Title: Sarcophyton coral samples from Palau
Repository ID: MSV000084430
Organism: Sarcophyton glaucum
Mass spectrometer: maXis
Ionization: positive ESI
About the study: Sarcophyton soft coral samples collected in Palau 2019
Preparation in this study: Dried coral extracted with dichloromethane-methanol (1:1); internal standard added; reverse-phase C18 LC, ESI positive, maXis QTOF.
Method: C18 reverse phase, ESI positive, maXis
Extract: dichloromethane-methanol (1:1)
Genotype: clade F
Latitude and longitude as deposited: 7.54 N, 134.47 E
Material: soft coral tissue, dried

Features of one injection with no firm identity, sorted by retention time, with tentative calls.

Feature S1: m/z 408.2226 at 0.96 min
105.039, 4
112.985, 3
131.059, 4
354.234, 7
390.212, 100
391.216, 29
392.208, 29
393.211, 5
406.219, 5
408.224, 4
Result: Mass differences fit H2O to 390.212. Formula candidates: C18H34NO9+, score 0.52. Top candidate: [M+H]+ of C18H33NO9. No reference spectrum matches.

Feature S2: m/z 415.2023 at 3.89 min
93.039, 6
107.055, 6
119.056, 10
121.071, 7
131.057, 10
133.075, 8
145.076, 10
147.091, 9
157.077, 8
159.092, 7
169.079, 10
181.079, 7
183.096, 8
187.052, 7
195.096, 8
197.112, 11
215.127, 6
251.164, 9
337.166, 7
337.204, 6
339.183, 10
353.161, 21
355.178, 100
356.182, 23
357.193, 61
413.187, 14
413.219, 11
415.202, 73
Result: By mass alone: 147.091 C9H11N2+, 145.076 C9H9N2+. No formula scored well. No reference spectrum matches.

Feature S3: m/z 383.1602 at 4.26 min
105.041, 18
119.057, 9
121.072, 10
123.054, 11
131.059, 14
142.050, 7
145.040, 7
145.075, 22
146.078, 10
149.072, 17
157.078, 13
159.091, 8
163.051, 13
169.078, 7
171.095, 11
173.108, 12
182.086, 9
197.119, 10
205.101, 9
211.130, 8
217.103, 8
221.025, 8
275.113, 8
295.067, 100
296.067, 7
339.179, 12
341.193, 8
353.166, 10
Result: By mass alone: 142.050 C6H8NO3+. No formula scored well. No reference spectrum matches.

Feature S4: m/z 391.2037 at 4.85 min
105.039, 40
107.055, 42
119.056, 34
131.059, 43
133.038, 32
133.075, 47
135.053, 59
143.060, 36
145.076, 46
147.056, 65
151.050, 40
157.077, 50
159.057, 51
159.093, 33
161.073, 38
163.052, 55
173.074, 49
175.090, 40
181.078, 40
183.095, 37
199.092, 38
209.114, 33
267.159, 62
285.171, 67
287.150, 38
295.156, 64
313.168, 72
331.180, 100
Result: By mass alone: 145.076 C9H9N2+, 143.060 C9H7N2+. No formula scored well. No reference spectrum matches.

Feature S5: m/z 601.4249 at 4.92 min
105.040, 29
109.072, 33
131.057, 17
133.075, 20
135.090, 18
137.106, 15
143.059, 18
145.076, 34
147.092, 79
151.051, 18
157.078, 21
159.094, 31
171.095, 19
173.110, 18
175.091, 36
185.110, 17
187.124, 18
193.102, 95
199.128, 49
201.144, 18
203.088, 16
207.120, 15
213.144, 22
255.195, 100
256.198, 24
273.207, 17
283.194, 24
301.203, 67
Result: By mass alone: 147.092 C9H11N2+, 145.076 C9H9N2+. No formula scored well. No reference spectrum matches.

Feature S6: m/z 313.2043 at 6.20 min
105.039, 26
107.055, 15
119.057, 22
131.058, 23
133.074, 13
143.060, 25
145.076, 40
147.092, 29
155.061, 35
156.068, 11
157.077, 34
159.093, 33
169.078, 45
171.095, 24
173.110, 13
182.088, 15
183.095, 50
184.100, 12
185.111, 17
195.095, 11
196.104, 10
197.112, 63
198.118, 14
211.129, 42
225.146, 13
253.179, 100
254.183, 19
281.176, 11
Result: No formula scored well. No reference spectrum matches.

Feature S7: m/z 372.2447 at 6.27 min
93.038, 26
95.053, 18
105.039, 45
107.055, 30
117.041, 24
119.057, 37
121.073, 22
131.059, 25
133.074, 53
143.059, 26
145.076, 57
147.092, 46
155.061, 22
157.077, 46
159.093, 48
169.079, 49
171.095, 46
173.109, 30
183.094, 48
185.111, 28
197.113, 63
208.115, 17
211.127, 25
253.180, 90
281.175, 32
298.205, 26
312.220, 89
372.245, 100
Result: By mass alone: 155.061 C10H7N2+, 147.092 C9H11N2+, 145.076 C9H9N2+. No formula scored well. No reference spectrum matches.

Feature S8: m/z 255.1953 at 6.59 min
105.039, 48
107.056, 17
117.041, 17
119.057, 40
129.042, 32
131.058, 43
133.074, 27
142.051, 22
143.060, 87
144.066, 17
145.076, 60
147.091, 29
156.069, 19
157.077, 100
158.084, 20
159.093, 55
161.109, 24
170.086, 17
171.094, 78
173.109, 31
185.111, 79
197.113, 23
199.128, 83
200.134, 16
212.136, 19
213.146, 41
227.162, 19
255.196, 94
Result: No formula scored well. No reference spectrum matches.

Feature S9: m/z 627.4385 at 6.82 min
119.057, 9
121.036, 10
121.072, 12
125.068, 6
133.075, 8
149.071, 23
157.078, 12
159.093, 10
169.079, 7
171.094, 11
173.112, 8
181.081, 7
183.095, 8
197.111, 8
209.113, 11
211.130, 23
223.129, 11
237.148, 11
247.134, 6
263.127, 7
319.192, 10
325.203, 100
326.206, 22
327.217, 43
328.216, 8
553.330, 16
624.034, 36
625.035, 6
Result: No formula scored well. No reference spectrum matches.

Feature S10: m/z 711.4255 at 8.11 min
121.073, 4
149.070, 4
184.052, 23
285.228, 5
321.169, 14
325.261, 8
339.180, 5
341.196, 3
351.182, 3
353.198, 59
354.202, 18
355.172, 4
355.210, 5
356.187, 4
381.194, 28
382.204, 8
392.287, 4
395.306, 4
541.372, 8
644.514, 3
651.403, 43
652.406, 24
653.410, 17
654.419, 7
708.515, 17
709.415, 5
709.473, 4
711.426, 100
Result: Mass differences fit C2H4O2 to 651.403. No formula scored well. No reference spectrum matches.

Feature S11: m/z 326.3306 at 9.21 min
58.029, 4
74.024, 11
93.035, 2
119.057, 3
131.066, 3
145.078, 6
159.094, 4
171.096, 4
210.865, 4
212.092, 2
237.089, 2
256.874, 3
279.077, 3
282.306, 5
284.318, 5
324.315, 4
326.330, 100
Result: By mass alone: 74.024 C2H4NO2+, 58.029 C2H4NO+. No formula scored well. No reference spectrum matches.

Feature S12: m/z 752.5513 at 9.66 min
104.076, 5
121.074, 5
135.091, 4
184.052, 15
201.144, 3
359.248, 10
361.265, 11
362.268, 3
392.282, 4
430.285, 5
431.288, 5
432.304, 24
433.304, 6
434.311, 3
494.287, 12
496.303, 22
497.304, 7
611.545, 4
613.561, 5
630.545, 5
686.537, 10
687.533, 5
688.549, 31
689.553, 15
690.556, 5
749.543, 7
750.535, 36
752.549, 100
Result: By mass alone: 135.091 C8H11N2+. No formula scored well. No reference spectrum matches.

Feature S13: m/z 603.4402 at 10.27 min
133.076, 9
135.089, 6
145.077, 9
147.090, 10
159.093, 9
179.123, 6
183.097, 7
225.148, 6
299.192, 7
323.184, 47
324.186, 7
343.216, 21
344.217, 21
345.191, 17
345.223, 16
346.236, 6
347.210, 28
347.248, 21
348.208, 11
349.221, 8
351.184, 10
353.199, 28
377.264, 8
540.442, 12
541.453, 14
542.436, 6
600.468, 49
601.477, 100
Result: By mass alone: 133.076 C8H9N2+. No formula scored well. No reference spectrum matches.

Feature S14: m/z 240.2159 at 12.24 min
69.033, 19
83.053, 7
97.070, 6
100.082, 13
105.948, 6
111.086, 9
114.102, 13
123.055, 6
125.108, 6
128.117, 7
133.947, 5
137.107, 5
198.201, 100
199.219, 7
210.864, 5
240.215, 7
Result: By mass alone: 137.107 C8H13N2+, 114.102 C5H12N3+. No formula scored well. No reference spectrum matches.
